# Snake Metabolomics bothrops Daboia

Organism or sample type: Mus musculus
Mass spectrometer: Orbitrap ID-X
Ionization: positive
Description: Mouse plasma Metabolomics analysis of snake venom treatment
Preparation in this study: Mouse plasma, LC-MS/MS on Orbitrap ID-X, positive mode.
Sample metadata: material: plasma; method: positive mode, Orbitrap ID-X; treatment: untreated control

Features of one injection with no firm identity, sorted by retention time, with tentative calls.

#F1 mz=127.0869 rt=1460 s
(55.9345 10) (56.0497 34)[C3H6N+ (loss of C3H5NO)] (57.0701 9)[C4H9+ (loss of C2H2N2O)] (60.9867 11) (67.0544 9)[C5H7+ (loss of CH4N2O)] (78.9972 9)
(84.0810 100)[C5H10N+ (loss of HNCO)] (85.0512 7) (97.0078 23) (99.0034 30) (111.0233 11) (113.0191 47)
(116.9664 7) (127.0868 39)[precursor]
Call: Likely formula C6H10N2O ([M+H]+, ion C6H11N2O+).
Possible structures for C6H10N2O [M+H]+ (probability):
  C=CC1NC(=O)NC1C (in silico) (0.14)
  4-ethyl-5,6-dihydro-1H-pyrimidin-2-one, CCC1=NC(=O)NCC1 (0.11)
  5-ethyl-3,4-dihydro-1H-pyrimidin-2-one, CCC1=CNC(=O)NC1 (0.06)
  5,6-dimethyl-3,4-dihydro-1H-pyrimidin-2-one, CC1=C(C)NC(=O)NC1 (0.04)
  3,3a,4,5,6,6a-hexahydro-1H-cyclopenta[d]imidazol-2-one, O=C1NC2CCCC2N1 (0.03)
  something else (0.62)

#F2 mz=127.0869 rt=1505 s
(55.9346 7) (56.0497 33)[C3H6N+ (loss of C3H5NO)] (57.0701 8)[C4H9+ (loss of C2H2N2O)] (60.9867 6) (62.9293 4) (67.0544 6)[C5H7+ (loss of CH4N2O)]
(78.9973 10) (84.0810 100)[C5H10N+ (loss of HNCO)] (97.0078 19) (99.0035 31) (111.0235 13) (113.0191 52)
(116.9665 5) (127.0868 37)[precursor]
Call: Likely formula C6H10N2O ([M+H]+, ion C6H11N2O+).
Possible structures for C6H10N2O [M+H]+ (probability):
  C=CC1NC(=O)NC1C (in silico) (0.14)
  4-ethyl-5,6-dihydro-1H-pyrimidin-2-one, CCC1=NC(=O)NCC1 (0.11)
  5-ethyl-3,4-dihydro-1H-pyrimidin-2-one, CCC1=CNC(=O)NC1 (0.06)
  5,6-dimethyl-3,4-dihydro-1H-pyrimidin-2-one, CC1=C(C)NC(=O)NC1 (0.04)
  3,3a,4,5,6,6a-hexahydro-1H-cyclopenta[d]imidazol-2-one, O=C1NC2CCCC2N1 (0.03)
  something else (0.62)

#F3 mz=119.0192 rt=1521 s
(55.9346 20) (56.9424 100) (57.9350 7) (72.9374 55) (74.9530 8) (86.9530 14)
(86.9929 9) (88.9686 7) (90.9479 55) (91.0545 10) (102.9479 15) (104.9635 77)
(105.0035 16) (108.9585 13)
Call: Reads as inorganic or metal-containing ion.

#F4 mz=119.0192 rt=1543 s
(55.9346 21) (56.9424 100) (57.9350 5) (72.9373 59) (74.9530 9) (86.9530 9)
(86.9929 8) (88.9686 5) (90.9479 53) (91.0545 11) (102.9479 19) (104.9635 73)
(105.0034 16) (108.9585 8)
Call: Reads as inorganic or metal-containing ion.

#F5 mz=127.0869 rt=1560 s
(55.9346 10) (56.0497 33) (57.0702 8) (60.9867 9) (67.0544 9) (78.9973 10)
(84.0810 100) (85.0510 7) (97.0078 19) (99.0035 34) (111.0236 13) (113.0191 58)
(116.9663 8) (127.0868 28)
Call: Likely formula C6H10N2O ([M+H]+, ion C6H11N2O+).

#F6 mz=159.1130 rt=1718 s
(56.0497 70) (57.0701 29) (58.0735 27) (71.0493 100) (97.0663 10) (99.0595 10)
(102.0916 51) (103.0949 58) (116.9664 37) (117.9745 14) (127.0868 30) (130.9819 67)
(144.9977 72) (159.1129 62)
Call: Ion formula probably C7H15N2O2+.

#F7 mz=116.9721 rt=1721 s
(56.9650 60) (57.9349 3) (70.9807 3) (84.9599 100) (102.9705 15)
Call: Reads as inorganic or metal-containing ion.

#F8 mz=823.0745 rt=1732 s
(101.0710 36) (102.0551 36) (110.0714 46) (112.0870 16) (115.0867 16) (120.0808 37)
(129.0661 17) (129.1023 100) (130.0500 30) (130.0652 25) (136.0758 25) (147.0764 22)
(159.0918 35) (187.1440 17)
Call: Unknown.
